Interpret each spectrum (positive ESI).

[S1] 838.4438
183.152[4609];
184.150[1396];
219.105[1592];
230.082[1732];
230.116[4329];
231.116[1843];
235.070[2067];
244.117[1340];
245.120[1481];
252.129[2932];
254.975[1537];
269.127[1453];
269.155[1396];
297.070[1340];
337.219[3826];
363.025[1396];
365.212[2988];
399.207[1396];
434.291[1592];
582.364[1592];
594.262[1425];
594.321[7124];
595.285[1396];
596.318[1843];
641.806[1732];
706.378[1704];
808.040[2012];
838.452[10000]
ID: Likely formula C41H59N9O10 ([M+H]+, ion C41H60N9O10+). This scan alone may not settle the call. Retention time: 3.0 min.
Structure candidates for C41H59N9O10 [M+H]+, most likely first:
  CCC(C)C(NC(=O)C1CCCN1C(=O)CNC(=O)C1CCCN1C(=O)C(Cc1ccccc1)NC(=O)C1CCCN1)C(=O)N1CCCC1C(=O)NC(CC(N)=O)C(=O)O, p=0.35
  CC(C)CC(NC(=O)C1CCCN1C(=O)CNC(=O)C1CCCN1C(=O)C(Cc1ccccc1)NC(=O)C1CCCN1)C(=O)N1CCCC1C(=O)NC(CC(N)=O)C(=O)O (in silico), p=0.03
  something else, p=0.62

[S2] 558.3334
147.061[748];
167.112[672] [C4H15N4O3+];
181.100[1152] [C14H13+];
195.113[1478] [C10H15N2O2+];
239.126[806];
251.110[768];
263.135[2341] [C9H19N4O5+];
264.134[1017] [C13H18N3O3+];
280.170[845] [C19H22NO+];
284.101[806];
308.210[1056];
317.126[806] [C15H17N4O4+];
332.085[959] [C15H14N3O6+];
344.124[921] [C17H18N3O5+];
360.188[10000];
361.205[2264] [C15H29N4O6+];
376.119[614] [C16H18N5O6+];
386.245[1229];
397.109[825];
397.147[825];
422.244[710] [C25H32N3O3+];
436.230[710];
457.116[1113];
459.096[1017];
513.188[959];
517.016[787];
555.310[1689];
556.315[1017]
ID: [M+H]+ of C29H43N5O6; a weak lead is CC(C)C(N)C(=O)NC(C(=O)N1CCCC1C(=O)N1CCCC1C(=O)NC(Cc1ccccc1)C(=O)O)C(C)C or something close to it. This scan alone may not settle the call. Retention time: 3.0 min.
Structure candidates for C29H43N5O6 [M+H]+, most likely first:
  CC(C)C(N)C(=O)NC(C(=O)N1CCCC1C(=O)N1CCCC1C(=O)NC(Cc1ccccc1)C(=O)O)C(C)C, p=0.56
  something else, p=0.44

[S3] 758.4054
205.098[1140] [C11H13N2O2+];
214.852[1654];
217.131[3345];
225.080[1342];
227.099[2922] [C5H15N4O6+];
245.107[1232];
245.126[1709];
246.120[919];
266.131[1342] [C16H16N3O+];
273.159[2078] [C16H21N2O2+];
298.178[1195];
309.158[1158] [C19H21N2O2+];
316.155[974];
327.132[1305];
344.179[8604];
345.184[3787];
346.185[2793];
356.149[956];
403.152[938];
415.240[956];
480.196[1085];
588.203[938] [C25H30N7O10+];
588.295[1709];
588.335[1250];
589.316[1617];
709.257[1213];
709.805[1893];
758.406[10000] [C37H56N7O10+ precursor]
ID: Likely formula C37H55N7O10 ([M+H]+, ion C37H56N7O10+). This scan alone may not settle the call. Retention time: 3.2 min.
Structure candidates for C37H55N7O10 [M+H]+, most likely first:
  CC(NC(=O)C(N)C(C)C)C(=O)N1CCCC1C(=O)NC(Cc1ccccc1)C(=O)N1CCCC1C(=O)NC(CCC(=O)O)C(=O)NC(C(=O)O)C(C)C (in silico), p=0.18
  something else, p=0.82

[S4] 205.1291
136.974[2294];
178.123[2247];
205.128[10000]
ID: Ion formula probably C10H18N2NaO+. This scan alone may not settle the call. Retention time: 3.2 min.

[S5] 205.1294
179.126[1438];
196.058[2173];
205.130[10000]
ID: Ion formula probably C10H18N2NaO+. This scan alone may not settle the call. Retention time: 3.3 min.

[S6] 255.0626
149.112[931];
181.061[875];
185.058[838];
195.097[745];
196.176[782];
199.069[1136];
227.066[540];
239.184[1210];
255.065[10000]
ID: Ion formula probably C15H11O4+. Retention time: 3.4 min.

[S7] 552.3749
133.966[672];
151.979[373];
183.144[898];
211.140[2433] [C6H19N4O4+];
212.156[300];
229.146[1753];
230.148[614];
232.149[358];
245.131[387] [C19H17+];
291.929[278];
319.932[270];
322.840[387];
324.226[511];
329.969[307];
339.072[314];
339.149[292];
342.232[643] [C12H32N5O6+];
405.123[321];
405.459[548];
421.291[395];
475.019[292];
519.502[504];
526.979[424];
527.504[402];
542.280[336];
542.773[518];
549.268[343];
552.373[10000] [C28H50N5O6+ precursor]
ID: Ion formula probably C28H50N5O6+. Retention time: 3.5 min.
Structure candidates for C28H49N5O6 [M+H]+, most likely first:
  CC(C)CC(N)C(=O)N1CCCC1C(=O)NC(CC(C)C)C(=O)N1CCCC1C(=O)NC(CC(C)C)C(=O)O, p=0.05
  CC(C)CC(N)C(=O)N1CCCC1C(=O)N1CCCC1C(=O)NC(CC(C)C)C(=O)NC(CC(C)C)C(=O)O, p=0.03
  CC(C)CC(NC(=O)C(CC(C)C)NC(=O)C1CCCN1C(=O)C(CC(C)C)NC(=O)C1CCCN1)C(=O)O, p=0.03
  something else, p=0.89

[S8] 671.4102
120.079[423] [C8H10N+];
171.155[692];
217.138[757] [C7H17N6O2+];
244.134[338];
245.137[349];
263.139[652] [C14H19N2O3+];
279.173[956] [C20H23O+];
298.187[349];
342.186[941] [C24H24NO+];
360.189[368];
376.222[886];
454.239[309];
473.277[10000] [C25H37N4O5+];
474.278[3235];
475.288[338];
671.413[3604] [C35H55N6O7+ precursor]
ID: [M+H]+ of C35H54N6O7; a weak lead is CC(C)CC(NC(=O)C(Cc1ccccc1)NC(=O)C1CCCN1C(=O)C1CCCN1C(=O)C(NC(=O)C(N)C(C)C)C(C)C)C(=O)O or something close to it. Class: Polypeptides. Retention time: 3.6 min.
Structure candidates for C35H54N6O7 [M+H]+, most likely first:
  CC(C)CC(NC(=O)C(Cc1ccccc1)NC(=O)C1CCCN1C(=O)C1CCCN1C(=O)C(NC(=O)C(N)C(C)C)C(C)C)C(=O)O, p=0.54
  CCC(C)C(NC(=O)C(Cc1ccccc1)NC(=O)C1CCCN1C(=O)C1CCCN1C(=O)C(NC(=O)C(N)C(C)C)C(C)C)C(=O)O (in silico), p=0.05
  something else, p=0.41

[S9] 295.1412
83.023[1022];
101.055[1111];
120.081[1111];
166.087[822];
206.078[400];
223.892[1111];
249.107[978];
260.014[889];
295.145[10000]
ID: Ion formula probably C18H19N2O2+. This scan alone may not settle the call. Retention time: 3.6 min.

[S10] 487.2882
197.082[2805];
215.139[6699] [C10H19N2O3+];
229.129[2354] [C9H17N4O3+];
245.169[2805];
246.158[2399] [C14H20N3O+];
259.118[1901] [C13H15N4O2+];
272.155[1628];
273.162[1675];
285.097[2262] [C14H13N4O3+];
368.226[1493];
368.988[2217];
374.204[3032] [C20H28N3O4+];
378.988[2036];
445.018[2399];
460.264[2172];
466.738[2081];
470.293[1765];
487.288[10000] [C26H39N4O5+ precursor]
ID: Likely formula C26H38N4O5 ([M+H]+, ion C26H39N4O5+). This scan alone may not settle the call. Retention time: 3.7 min.

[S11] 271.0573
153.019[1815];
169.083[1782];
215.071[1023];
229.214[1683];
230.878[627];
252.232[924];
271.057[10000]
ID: Ion formula probably C15H11O5+. This scan alone may not settle the call. Retention time: 3.9 min.

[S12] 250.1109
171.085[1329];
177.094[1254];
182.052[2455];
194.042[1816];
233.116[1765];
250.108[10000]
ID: Composition C11H16N5S+; not identified further. This scan alone may not settle the call. Retention time: 4.0 min.

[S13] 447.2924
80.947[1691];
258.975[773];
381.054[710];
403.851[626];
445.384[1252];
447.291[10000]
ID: Ion formula probably C21H44NaO8+. This ion alone may not settle the call. Retention time: 4.1 min.

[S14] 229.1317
159.064[117];
159.089[722] [C10H11N2+];
185.110[155];
211.115[133];
213.104[220];
214.065[107];
214.109[1444];
216.107[152];
229.133[10000] [C14H17N2O+ precursor]
ID: Ion formula probably C14H17N2O+. Retention time: 4.1 min.
Structure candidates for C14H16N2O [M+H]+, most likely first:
  7-methoxy-1,2,3,4-tetrahydroacridin-9-amine, COc1ccc2nc3c(c(N)c2c1)CCCC3, p=0.18
  something else, p=0.82

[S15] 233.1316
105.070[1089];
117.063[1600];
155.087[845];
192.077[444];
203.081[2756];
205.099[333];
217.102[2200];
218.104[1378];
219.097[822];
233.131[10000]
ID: Composition C18H17+; not identified further. This scan alone may not settle the call. Retention time: 4.1 min.

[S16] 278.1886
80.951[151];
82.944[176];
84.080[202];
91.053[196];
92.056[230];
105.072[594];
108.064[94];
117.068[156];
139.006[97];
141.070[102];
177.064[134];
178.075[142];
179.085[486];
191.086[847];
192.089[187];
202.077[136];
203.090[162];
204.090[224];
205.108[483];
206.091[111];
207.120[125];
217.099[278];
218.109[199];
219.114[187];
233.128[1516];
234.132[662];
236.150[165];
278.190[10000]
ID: Composition C20H24N+; not identified further. This scan alone may not settle the call. Retention time: 4.1 min.

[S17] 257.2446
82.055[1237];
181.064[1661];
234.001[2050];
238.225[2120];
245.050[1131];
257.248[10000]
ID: Ion formula probably C16H33O2+. This scan alone may not settle the call. Retention time: 4.2 min.

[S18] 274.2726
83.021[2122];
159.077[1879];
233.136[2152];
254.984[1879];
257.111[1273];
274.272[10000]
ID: Composition C16H36NO2+; not identified further. This scan alone may not settle the call. Retention time: 4.7 min.

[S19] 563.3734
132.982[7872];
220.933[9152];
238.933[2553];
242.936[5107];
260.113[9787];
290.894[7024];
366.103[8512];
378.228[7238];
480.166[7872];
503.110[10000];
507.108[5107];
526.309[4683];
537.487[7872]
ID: Ion formula probably C27H56NaO10+. This ion alone may not settle the call. Much of the strong signal is not assigned to this ion. Retention time: 4.7 min.

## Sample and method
Organism: Staphylococcus aureus
Mass spectrometer: maXis
Study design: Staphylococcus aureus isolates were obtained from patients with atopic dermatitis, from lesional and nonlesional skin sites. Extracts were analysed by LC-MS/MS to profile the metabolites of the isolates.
Sample metadata: clinical group: atopic dermatitis; material: bacterial isolate extract; extract: ethyl acetate/methanol 50/50, SPE Oasis HLB
Project: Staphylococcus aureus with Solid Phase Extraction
Tags: metabolomics, LC-MS
MassIVE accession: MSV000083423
